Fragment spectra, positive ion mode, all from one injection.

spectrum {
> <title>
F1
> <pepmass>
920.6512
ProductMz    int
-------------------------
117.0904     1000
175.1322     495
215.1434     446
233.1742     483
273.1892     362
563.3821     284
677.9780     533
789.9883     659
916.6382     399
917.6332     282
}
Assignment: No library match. No confident formula. RT 568 s.

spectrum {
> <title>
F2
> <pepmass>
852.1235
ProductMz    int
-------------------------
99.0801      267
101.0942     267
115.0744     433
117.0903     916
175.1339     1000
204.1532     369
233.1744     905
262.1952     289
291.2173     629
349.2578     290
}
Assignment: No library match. No confident formula. RT 547 s.

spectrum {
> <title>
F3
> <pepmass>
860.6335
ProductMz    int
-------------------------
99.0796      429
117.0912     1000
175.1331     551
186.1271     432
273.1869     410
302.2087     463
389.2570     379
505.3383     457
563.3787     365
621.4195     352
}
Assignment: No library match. No confident formula. Small ions: 117.0912 C6H13O2+. RT 548 s.

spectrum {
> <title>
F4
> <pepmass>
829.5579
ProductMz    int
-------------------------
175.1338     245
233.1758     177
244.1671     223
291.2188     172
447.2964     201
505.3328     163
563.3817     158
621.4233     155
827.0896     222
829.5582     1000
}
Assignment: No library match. No confident formula. RT 542 s.

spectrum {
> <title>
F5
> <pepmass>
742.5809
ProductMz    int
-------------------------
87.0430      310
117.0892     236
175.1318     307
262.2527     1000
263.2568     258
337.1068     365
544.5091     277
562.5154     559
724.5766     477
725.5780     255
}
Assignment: Ion C42H80NO9+, likely [M+H]+ of C42H79NO9; structure open. RT 542 s.

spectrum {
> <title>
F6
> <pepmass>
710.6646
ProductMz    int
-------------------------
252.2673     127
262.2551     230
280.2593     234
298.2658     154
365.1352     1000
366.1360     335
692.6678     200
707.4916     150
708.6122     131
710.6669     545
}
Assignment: Tentative composition C44H88NO5+. RT 553 s.

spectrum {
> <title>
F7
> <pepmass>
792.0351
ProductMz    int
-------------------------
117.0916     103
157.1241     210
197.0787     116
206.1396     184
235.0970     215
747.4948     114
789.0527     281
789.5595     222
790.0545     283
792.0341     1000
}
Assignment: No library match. No confident formula. Small ions: 117.0916 C6H13O2+. RT 566 s.

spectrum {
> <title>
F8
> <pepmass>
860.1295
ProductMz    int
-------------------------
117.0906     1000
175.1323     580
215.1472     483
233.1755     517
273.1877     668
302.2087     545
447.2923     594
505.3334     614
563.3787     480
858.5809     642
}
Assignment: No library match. No confident formula. RT 549 s.

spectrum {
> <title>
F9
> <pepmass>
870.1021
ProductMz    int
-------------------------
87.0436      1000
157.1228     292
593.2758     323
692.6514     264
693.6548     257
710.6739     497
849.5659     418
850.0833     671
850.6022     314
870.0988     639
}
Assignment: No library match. No confident formula. Small ions: 157.1228 C9H17O2+, 87.0436 C4H7O2+. RT 562 s.

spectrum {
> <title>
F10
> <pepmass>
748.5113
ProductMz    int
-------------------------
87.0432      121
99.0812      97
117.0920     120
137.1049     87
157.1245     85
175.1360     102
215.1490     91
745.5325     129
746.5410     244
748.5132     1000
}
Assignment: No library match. No confident formula. Small ions: 117.0920 C6H13O2+, 99.0812 C6H11O+, 87.0432 C4H7O2+. RT 545 s.

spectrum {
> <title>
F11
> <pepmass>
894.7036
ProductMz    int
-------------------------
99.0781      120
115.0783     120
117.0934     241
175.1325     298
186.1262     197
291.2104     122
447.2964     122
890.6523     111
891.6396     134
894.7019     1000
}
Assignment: Tentative composition C50H97NNaO10+. Another ion of the same compound would help confirm this. RT 554 s.

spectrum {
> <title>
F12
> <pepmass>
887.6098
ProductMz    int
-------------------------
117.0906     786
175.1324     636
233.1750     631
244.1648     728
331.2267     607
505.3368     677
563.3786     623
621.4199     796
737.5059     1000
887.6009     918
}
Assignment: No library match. No confident formula. RT 563 s.

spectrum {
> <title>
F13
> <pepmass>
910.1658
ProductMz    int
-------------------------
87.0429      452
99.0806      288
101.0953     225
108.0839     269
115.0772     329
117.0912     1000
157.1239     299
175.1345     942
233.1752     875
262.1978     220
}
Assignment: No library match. No confident formula. Small ions: 117.0912 C6H13O2+, 99.0806 C6H11O+. RT 573 s.

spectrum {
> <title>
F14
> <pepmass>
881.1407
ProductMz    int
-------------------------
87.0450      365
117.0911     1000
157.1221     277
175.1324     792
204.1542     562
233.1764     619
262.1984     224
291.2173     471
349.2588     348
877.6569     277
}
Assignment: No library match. No confident formula. Small ions: 117.0911 C6H13O2+, 87.0450 C4H7O2+. RT 559 s.

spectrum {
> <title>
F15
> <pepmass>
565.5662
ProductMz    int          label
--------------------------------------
281.2957     124          C18H37N2+
282.2794     557          C18H36NO+
283.2825     138
299.3071     121          C18H39N2O+
309.3251     100          C20H41N2+
310.3114     633          C20H40NO+
311.3135     113
327.3366     120          C20H43N2O+
328.3418     26
565.5670     1000         C36H73N2O2+ (precursor)
}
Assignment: [M+H]+ of C36H72N2O2; probably N-[2-(hexadecanoylamino)ethyl]octadecanamide, CCCCCCCCCCCCCCCCCC(=O)NCCNC(=O)CCCCCCCCCCCCCCC or a near isomer. Class: Fatty Acyls. (p = 0.73). RT 540 s.
Structure candidates for C36H72N2O2 [M+H]+, most likely first: N-[2-(hexadecanoylamino)ethyl]octadecanamide, CCCCCCCCCCCCCCCCCC(=O)NCCNC(=O)CCCCCCCCCCCCCCC, p=73%; none of these, p=27%

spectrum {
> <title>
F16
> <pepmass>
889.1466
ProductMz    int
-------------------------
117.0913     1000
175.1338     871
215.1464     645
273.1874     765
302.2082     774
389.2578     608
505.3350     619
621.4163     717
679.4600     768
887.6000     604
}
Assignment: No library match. No confident formula. Small ions: 117.0913 C6H13O2+. RT 563 s.

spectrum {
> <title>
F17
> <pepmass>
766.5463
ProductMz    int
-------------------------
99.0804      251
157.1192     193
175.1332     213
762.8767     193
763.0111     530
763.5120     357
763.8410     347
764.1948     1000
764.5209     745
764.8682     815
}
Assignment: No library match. No confident formula. RT 554 s.

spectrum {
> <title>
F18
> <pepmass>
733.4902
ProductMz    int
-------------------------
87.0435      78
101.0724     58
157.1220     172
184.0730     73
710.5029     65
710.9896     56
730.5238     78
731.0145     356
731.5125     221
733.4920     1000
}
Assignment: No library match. No confident formula. Small ions: 87.0435 C4H7O2+. RT 547 s.

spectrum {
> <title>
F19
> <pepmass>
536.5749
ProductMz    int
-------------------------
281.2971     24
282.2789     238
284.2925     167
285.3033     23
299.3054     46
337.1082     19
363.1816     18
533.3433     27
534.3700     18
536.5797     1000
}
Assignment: Ion C36H74NO+, likely [M+H]+ of C36H73NO; structure open. RT 553 s.

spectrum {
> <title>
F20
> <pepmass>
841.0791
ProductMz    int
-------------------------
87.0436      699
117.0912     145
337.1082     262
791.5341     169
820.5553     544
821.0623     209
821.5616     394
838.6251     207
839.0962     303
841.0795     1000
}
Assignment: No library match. No confident formula. Small ions: 117.0912 C6H13O2+, 87.0436 C4H7O2+. RT 550 s.

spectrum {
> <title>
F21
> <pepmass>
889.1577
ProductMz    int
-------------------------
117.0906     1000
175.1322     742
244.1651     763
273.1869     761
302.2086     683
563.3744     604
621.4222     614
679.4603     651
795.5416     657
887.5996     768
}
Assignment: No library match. No confident formula. RT 562 s.

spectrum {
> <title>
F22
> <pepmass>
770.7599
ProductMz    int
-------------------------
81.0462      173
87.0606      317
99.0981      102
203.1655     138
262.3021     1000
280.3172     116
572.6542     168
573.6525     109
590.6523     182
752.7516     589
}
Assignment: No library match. No confident formula. Losses from the precursor: H2O to 752.7516. RT 574 s.

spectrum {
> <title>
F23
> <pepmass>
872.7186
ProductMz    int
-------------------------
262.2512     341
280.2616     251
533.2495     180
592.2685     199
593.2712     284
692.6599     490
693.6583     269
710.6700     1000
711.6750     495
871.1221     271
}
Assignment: Composition C50H98NO10+; not identified further. This scan alone may not settle the call. RT 555 s.

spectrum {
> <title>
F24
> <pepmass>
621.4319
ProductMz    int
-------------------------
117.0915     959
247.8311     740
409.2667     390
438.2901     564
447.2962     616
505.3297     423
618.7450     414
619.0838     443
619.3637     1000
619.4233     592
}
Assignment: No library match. No confident formula. Small ions: 117.0915 C6H13O2+. RT 573 s.

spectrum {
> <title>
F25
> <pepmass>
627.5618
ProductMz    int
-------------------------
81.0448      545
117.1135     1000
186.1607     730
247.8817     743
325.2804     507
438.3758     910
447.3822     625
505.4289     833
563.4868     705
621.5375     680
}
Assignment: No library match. No confident formula. Small ions: 117.1135 C4H13N4+, 81.0448 C4H5N2+. RT 573 s.

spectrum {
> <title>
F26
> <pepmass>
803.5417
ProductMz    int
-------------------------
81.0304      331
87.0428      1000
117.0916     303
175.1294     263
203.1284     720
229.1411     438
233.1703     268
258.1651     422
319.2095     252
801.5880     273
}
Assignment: Tentative composition C48H76NaO8+. This scan alone may not settle the call. RT 542 s.

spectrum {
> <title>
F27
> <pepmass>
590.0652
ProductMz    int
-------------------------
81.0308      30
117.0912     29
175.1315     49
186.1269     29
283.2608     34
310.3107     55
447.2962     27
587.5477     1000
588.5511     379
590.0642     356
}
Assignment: Reads as inorganic or metal-containing ion. This scan alone may not settle the call. (p = 0.78). RT 545 s.

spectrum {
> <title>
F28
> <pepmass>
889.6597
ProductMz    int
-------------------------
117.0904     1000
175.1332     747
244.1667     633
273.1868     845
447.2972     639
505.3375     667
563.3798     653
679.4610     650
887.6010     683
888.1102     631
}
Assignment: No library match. No confident formula. RT 561 s.

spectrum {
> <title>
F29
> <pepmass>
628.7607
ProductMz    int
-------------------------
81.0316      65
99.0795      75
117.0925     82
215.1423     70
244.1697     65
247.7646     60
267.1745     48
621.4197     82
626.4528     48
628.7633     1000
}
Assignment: Reads as inorganic or metal-containing ion. This scan alone may not settle the call. (p = 0.76). RT 568 s.

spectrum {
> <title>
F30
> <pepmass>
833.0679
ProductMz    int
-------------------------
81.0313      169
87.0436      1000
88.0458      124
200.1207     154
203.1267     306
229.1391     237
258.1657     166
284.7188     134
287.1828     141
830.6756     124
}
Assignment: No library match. No confident formula. Small ions: 87.0436 C4H7O2+. RT 553 s.

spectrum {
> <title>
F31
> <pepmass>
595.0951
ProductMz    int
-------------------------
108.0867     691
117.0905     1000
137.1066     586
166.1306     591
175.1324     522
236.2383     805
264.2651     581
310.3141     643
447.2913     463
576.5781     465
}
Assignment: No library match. No confident formula. Small ions: 137.1066 C8H13N2+. RT 560 s.

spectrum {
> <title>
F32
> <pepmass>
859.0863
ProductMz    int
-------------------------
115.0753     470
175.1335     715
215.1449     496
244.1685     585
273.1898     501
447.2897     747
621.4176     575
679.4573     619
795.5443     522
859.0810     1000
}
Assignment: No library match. No confident formula. RT 552 s.

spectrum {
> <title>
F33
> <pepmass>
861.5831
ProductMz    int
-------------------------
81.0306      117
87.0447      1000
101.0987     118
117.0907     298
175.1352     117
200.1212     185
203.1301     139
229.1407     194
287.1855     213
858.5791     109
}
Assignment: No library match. No confident formula. Small ions: 87.0447 C4H7O2+. RT 562 s.

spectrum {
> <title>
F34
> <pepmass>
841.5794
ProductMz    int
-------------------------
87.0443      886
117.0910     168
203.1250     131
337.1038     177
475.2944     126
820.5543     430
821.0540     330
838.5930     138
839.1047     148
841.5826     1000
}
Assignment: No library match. No confident formula. Small ions: 87.0443 C4H7O2+. RT 552 s.

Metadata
Species: Homo sapiens
Instrument: maXis
Preparation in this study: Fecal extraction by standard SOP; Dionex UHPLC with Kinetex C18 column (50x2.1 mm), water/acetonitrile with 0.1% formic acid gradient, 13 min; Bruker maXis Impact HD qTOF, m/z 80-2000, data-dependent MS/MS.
Run details: material: feces
Project: Danone fermentation study
